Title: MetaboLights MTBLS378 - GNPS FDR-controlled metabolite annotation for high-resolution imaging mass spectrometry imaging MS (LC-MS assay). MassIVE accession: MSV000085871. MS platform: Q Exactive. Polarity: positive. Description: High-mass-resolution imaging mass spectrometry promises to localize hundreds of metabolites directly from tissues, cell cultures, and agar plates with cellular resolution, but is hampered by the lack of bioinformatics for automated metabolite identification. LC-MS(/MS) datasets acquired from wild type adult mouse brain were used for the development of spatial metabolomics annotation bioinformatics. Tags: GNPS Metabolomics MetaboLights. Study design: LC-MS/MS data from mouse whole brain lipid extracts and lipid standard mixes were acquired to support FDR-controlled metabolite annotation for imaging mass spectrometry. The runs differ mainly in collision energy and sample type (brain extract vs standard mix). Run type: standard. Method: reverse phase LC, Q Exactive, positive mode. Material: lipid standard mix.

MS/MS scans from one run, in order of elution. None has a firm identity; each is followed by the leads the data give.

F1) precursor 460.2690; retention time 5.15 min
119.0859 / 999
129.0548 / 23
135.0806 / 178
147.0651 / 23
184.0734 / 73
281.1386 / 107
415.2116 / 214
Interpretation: Tentative formulas, best first: C26H38NO6+ (100% of fragment height). If C26H38NO6+: fragment formulas: 415.2116 C24H31O6+, 281.1386 C15H21O5+, 135.0806 C9H11O+, 119.0859 C9H11+. Precursor loses C2H7N to 415.2116.

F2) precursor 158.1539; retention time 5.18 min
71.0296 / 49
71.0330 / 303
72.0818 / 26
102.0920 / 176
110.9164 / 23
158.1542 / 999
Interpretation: Likely formula C9H19NO ([M+H]+, ion C9H20NO+).

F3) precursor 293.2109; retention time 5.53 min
99.0809 / 34 <C6H11O+>
101.0605 / 34 <C5H9O2+>
275.2012 / 175 <C18H27O2+>
293.2104 / 999 <C18H29O3+ (precursor)>
Interpretation: Likely formula C18H28O3 ([M+H]+, ion C18H29O3+). (p = 0.82)

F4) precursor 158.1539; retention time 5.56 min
71.9364 / 158
72.0818 / 41 <C4H10N+>
87.0566 / 31
102.0919 / 212 <C5H12NO+>
120.8643 / 22
158.1543 / 999 <C9H20NO+ (precursor)>
Interpretation: Likely formula C9H19NO ([M+H]+, ion C9H20NO+). (p = 0.89)

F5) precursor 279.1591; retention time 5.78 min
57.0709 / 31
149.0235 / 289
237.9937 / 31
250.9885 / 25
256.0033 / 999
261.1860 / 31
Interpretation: Ion formula C16H23O4+; adduct and structure open. This scan alone may not settle the call.

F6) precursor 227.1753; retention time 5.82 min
70.9545 / 97
70.9590 / 87
90.9357 / 13
100.1126 / 384 <C6H14N+>
164.1247 / 11
209.1651 / 266 <C12H21N2O+>
227.1755 / 999 <C12H23N2O2+ (precursor)>
Interpretation: Likely formula C12H22N2O2 ([M+H]+, ion C12H23N2O2+). (p = 0.85)

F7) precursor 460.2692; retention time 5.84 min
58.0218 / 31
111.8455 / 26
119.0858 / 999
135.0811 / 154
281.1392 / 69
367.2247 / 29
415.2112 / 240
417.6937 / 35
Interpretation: Tentative formulas, best first: C26H38NO6+ (76% of fragment height). If C26H38NO6+: fragments: 415.2112 C24H31O6+, 281.1392 C15H21O5+, 135.0811 C9H11O+, 119.0858 C9H11+. Precursor loses C2H7N to 415.2112.

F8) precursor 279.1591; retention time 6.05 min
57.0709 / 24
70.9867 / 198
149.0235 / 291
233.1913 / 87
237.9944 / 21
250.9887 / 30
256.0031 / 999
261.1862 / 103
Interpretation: Ion formula C16H23O4+; adduct and structure open. This scan alone may not settle the call. Some main peaks are unassigned, so the spectrum may be mixed.
